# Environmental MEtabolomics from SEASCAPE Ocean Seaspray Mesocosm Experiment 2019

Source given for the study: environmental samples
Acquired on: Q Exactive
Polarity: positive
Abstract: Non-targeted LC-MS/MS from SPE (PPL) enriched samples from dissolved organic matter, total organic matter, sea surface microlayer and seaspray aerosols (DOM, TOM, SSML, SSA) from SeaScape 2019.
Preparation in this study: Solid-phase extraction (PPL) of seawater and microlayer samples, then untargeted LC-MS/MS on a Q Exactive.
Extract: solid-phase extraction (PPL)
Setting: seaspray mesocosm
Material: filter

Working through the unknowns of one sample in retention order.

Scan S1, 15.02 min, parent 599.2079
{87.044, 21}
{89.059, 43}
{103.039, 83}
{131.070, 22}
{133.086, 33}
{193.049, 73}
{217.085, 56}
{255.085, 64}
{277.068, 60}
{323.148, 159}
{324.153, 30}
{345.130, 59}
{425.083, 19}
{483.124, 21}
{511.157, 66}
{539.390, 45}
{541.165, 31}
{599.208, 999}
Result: Ion C29H36NaO12+, likely [M+Na]+ of C29H36O12; structure open.
Fragment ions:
599.208: C29H36NaO12+ (precursor)
483.124: C23H24NaO10+ (C6H12O2 lost)
425.083: C20H18NaO9+ (C9H18O3 lost)
345.130: C17H22NaO6+
323.148: C17H23O6+
277.068: C12H14NaO6+
255.085: C12H15O6+
217.085: C13H13O3+
193.049: C10H9O4+
133.086: C6H13O3+
131.070: C6H11O3+
103.039: C4H7O3+
89.059: C4H9O2+
87.044: C4H7O2+

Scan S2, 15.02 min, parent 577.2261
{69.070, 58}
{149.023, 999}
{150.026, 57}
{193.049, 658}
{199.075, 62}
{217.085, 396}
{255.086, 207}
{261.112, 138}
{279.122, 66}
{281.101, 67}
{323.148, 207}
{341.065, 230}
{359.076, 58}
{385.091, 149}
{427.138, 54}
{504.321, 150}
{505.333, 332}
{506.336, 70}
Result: Ion C29H37O12+, likely [M+H]+ of C29H36O12; structure open.
Fragment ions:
427.138: C23H23O8+ (C6H14O4 lost)
385.091: C20H17O8+ (C9H20O4 lost)
359.076: C18H15O8+
341.065: C18H13O7+
323.148: C17H23O6+
281.101: C14H17O6+
279.122: C15H19O5+
261.112: C15H17O4+
255.086: C12H15O6+
217.085: C13H13O3+
199.075: C13H11O2+
193.049: C10H9O4+
149.023: C8H5O3+
69.070: C5H9+

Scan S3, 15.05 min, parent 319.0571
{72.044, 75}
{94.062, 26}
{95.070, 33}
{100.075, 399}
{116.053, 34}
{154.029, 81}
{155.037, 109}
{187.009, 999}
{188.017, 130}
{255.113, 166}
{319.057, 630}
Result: Ion C10H20N2NaO2S3+, likely [M+Na]+ of C10H20N2O2S3; structure open.
Fragment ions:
319.057: C10H20N2NaO2S3+ (precursor)
255.113: C10H20N2NaO2S+ (S2 lost)
188.017: C5H11NNaOS2+ (C5H9NOS lost)
100.075: C5H10NO+
72.044: C3H6NO+
Possible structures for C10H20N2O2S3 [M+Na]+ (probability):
0.20 CCN(CC)C(=O)SSSC(=O)N(CC)CC (in silico)
0.80 other
